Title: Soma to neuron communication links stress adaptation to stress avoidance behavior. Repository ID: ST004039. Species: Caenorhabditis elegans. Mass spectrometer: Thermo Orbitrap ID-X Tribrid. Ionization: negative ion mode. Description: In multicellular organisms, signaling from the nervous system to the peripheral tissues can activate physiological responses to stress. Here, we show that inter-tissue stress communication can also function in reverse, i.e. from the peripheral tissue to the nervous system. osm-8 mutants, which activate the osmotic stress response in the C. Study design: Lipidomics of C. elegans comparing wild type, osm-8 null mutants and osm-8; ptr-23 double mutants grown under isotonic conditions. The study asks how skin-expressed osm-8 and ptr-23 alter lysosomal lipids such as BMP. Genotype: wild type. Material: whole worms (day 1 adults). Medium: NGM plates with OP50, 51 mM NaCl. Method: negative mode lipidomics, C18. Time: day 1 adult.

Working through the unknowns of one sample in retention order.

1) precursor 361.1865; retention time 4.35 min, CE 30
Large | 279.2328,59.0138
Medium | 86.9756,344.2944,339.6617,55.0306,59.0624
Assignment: The ion is C17H29O8-. This scan alone may not settle the call. Much of the strong signal is not assigned to this ion. The spectrum may be mixed.

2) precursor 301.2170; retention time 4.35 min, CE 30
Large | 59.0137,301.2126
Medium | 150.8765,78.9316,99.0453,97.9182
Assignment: Candidate ion formulas, none certain: C20H29O2-, score 0.62. The first would be C20H30O2 as [M-H]-. If C20H29O2-: peaks explained: 99.0453 C5H7O2-, 59.0137 C2H3O2-. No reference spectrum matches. The spectrum may be mixed.

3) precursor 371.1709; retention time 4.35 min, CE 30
Large | 59.0139 [C2H3O2-],87.0089 [C3H3O3-],110.1106,131.8802
Assignment: Best ion formula, uncertain: C18H27O8-. The spectrum may be mixed.

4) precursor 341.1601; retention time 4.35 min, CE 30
Large | 59.0139 [C2H3O2-]
Medium | 255.3043,279.2315
Assignment: Best ion formula, uncertain: C17H25O7-. The spectrum may be mixed.

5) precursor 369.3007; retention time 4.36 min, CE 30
Large | 369.2988 [C22H41O4- (precursor)],59.0140 [C2H3O2-]
Medium | 311.1272,91.0871
Assignment: Likely formula C22H42O4 ([M-H]-, ion C22H41O4-). The spectrum may be mixed.

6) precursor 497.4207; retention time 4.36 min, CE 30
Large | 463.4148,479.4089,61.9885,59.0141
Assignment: The ion is C30H57O5-. The spectrum may be mixed.

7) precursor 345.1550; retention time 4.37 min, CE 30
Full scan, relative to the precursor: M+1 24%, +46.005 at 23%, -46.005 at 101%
Large | 59.0138 [C2H3O2-]
Medium | 87.0090 [C3H3O3-],345.1539 [C16H25O8- (precursor)],142.8979,143.0697,56.0516,296.8248,149.8290
Assignment: Best ion formula, uncertain: C16H25O8-.

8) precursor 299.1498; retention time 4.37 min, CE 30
Large | 217.0035,299.1511 [C15H23O6- (precursor)],59.0138 [C2H3O2-],87.0086 [C3H3O3-]
Assignment: Best ion formula, uncertain: C15H23O6-. This scan alone may not settle the call. The spectrum may be mixed.

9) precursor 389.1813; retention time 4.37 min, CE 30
Large | 59.0138 [C2H3O2-]
Small | 89.9462,307.1155,87.0090,62.9796,188.8943,166.9254,103.1015
Assignment: Best ion formula, uncertain: C18H29O9-. The spectrum may be mixed.

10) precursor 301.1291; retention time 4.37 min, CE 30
Large | 59.0137 [C2H3O2-]
Medium | 301.1292 [C14H21O7- (precursor)],87.0085 [C3H3O3-],99.0458 [C5H7O2-],152.9508,69.0240
Assignment: Best ion formula, uncertain: C14H21O7-. The spectrum may be mixed.

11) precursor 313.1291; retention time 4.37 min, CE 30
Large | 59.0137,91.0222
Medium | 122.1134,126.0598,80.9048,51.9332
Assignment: Best ion formula, uncertain: C15H21O7-. This scan alone may not settle the call. The spectrum may be mixed.

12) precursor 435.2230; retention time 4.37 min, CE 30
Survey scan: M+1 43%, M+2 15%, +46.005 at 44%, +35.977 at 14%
Large | 255.2326 [C16H31O2-],59.0139 [C2H3O2-],57.0347 [C3H5O-],99.0455 [C5H7O2-],103.0315,223.9058
Assignment: Best ion formula, uncertain: C20H35O10-. Another ion of the same compound would help confirm this.

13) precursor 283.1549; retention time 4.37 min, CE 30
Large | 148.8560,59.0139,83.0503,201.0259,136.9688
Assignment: Best ion formula, uncertain: C15H23O5-. The spectrum may be mixed.

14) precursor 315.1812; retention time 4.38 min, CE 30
Large | 59.0138 [C2H3O2-]
Medium | 87.0087 [C3H3O3-],255.2336,143.0706 [C7H11O3-],57.0345 [C3H5O-],87.0450 [C4H7O2-],232.1639
Assignment: Best ion formula, uncertain: C16H27O6-. The spectrum may be mixed.

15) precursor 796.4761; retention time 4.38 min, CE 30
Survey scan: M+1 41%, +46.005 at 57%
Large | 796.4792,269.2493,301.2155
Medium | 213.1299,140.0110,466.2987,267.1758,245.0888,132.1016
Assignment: Best ion formula, uncertain: C42H71NO11P-.
